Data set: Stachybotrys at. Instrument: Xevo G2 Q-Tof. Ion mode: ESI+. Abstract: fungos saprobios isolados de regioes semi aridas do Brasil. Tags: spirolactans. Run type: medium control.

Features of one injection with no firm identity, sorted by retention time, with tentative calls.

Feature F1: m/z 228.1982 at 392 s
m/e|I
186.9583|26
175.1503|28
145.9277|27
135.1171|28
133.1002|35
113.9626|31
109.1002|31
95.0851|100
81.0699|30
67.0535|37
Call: Ion formula C13H26NO2+; adduct and structure open. Some main peaks are unassigned, so the spectrum may be mixed.

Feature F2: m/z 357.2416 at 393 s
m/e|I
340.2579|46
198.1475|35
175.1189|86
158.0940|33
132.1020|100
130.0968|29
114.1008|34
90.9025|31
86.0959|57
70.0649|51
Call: Low-mass fragments fit 130.0968 C5H12N3O+, 86.0959 C5H12N+, 70.0649 C4H8N+. Commonly read as 86.0959 (leucine or isoleucine immonium), 70.0649 (proline immonium), though other structures fit. Tentative formulas, best first: C18H33N2O5+ (score 0.15, explains 55%). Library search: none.

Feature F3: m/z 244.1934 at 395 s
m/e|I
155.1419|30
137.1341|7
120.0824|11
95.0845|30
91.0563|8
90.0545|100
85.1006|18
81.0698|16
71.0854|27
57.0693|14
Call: Likely formula C13H25NO3 ([M+H]+, ion C13H26NO3+). Class: Carboxylic acids and derivatives. (p = 0.93).
Possible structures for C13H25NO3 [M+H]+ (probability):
  0.24 Ala-C10:0, CCCCCCCCCC(=O)NC(C)C(=O)O
  0.76 something else
Peaks:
  155.1419: C10H19O+ (loss of C3H7NO2)
  95.0845: C7H11+ (loss of C6H15NO3)
  90.0545: C3H8NO2+ (loss of C10H18O)
  85.1006: C6H13+ (loss of C7H13NO3)
  81.0698: C6H9+ (loss of C7H17NO3)
  71.0854: C5H11+ (loss of C8H15NO3)
  57.0693: C4H9+ (loss of C9H17NO3)

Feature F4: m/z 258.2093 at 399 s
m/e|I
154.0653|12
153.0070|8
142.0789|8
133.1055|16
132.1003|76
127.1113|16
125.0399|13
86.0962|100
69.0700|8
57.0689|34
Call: Tentatively Leu-C8:0, CCCCCCCC(=O)NC(CC(C)C)C(=O)O or a related isomer (C14H27NO3, [M+H]+). (p = 0.58).
Possible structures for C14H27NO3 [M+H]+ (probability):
  0.32 Leu-C8:0, CCCCCCCC(=O)NC(CC(C)C)C(=O)O
  0.03 2-(3,5-dimethylhexanoylamino)hexanoic acid, CCCCC(NC(=O)CC(C)CC(C)C)C(=O)O
  0.03 3-methyl-2-(octanoylamino)pentanoic acid, CCCCCCCC(=O)NC(C(=O)O)C(C)CC (in silico)
  0.62 something else
Peaks:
  127.1113: C8H15O+ (loss of C6H13NO2)
  86.0962: C5H12N+ (loss of C9H16O3)
  69.0700: C5H9+ (loss of C9H19NO3)
  57.0689: C4H9+

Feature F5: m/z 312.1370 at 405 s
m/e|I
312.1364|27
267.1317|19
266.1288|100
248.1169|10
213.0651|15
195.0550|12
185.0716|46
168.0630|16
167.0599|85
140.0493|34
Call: Tentatively CC(C)C(NC(=O)c1cc2c(cn1)[nH]c1ccccc12)C(=O)O (C17H17N3O3, [M+H]+). (p = 0.56).
Possible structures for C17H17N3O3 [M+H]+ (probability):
  0.56 CC(C)C(NC(=O)c1cc2c(cn1)[nH]c1ccccc12)C(=O)O
  0.05 CC(C)C(NC(=O)c1nccc2c1[nH]c1ccccc12)C(=O)O (in silico)
  0.39 something else
Peaks:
  312.1364: precursor
  266.1288: C16H16N3O+ (loss of CH2O2)
  248.1169: C16H14N3+ (loss of CH2O2 + H2O)
  213.0651: C12H9N2O2+ (loss of C5H9NO)
  195.0550: C12H7N2O+ (loss of C5H11NO2)
  185.0716: C11H9N2O+ (loss of C6H9NO2)
  167.0599: C11H7N2+ (loss of C6H11NO3)
  140.0493: C10H6N+ (loss of C7H12N2O3)

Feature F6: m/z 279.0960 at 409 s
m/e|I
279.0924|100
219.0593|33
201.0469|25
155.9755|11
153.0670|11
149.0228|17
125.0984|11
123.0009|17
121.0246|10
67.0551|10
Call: Ion formula probably C8H15N4O7+.

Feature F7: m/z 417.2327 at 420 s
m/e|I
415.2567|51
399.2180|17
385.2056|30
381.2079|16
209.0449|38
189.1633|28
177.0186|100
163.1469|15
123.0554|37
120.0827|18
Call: Precursor loses H2O to 399.2180, 2 H2O to 381.2079. No confident formula. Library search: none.

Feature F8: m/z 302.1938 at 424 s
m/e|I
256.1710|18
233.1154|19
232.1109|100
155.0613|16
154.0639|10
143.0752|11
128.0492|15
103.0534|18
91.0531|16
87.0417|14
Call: Low-mass fragments fit 128.0492 C9H6N+, 103.0534 C8H7+. Tentative formulas, best first: C22H24N+ (score 0.50, explains 38%). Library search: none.

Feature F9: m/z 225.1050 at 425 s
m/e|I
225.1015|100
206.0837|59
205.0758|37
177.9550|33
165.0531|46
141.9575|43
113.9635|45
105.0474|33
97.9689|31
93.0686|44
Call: No confident formula. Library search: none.

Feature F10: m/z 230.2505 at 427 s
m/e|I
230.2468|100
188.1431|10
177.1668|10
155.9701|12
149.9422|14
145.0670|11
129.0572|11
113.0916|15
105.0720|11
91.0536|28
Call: Ion formula probably C14H32NO+.

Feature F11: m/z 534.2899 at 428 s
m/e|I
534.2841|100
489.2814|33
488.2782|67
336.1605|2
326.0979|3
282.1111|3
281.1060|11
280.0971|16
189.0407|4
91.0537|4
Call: Tentatively CC1CCC2C(C)(C)C(O)CCC2(C)C12Cc1c(O)cc3c(c1O2)CN(C(Cc1ccccc1)C(=O)O)C3=O or a related isomer (C32H39NO6, [M+H]+). Class: Carboxylic acids and derivatives. (p = 0.51).
Possible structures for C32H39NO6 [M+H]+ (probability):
  0.40 CC1CCC2C(C)(C)C(O)CCC2(C)C12Cc1c(O)cc3c(c1O2)CN(C(Cc1ccccc1)C(=O)O)C3=O
  0.17 CC1CCC2C(C)(C)C(O)CCC23Oc2c(c(OCc4ccccc4)cc4c2CN(CC(=O)O)C4=O)CC13C
  0.43 something else
Peaks:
  534.2841: precursor
  488.2782: C31H38NO4+ (loss of CH2O2)
  280.0971: C17H14NO3+
  91.0537: C7H7+

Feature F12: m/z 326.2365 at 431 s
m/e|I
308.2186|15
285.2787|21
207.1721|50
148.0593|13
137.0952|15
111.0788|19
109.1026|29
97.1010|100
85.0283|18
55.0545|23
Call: Ion formula C18H32NO4+; adduct and structure open. This scan alone may not settle the call.

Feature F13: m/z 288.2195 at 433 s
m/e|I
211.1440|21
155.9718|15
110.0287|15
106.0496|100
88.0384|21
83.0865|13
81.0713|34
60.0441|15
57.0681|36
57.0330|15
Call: Ion formula C15H30NO4+; adduct and structure open.

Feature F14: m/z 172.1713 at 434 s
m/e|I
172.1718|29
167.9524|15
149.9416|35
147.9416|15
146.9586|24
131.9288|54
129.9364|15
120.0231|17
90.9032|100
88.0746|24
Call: Ion formula probably C10H22NO+. Some main peaks are unassigned, so the spectrum may be mixed.

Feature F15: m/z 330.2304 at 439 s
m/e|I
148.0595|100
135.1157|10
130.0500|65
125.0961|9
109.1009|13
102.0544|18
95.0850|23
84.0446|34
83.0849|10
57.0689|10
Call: Likely glutamate dodecanoic acid, CCCCCCCCCCCC(=O)NC(CCC(=O)O)C(=O)O or a close isomer (C17H31NO5, [M+H]+). Class: Carboxylic acids and derivatives. (p = 0.70).
Possible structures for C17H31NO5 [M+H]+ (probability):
  0.70 glutamate dodecanoic acid, CCCCCCCCCCCC(=O)NC(CCC(=O)O)C(=O)O
  0.30 something else
Peaks:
  148.0595: C5H10NO4+ (loss of C12H22O)
  135.1157: C10H15+ (loss of C7H17NO5)
  130.0500: C5H8NO3+
  125.0961: C8H13O+
  109.1009: C8H13+
  102.0544: C4H8NO2+
  95.0850: C7H11+
  84.0446: C4H6NO+
  83.0849: C6H11+
  57.0689: C4H9+
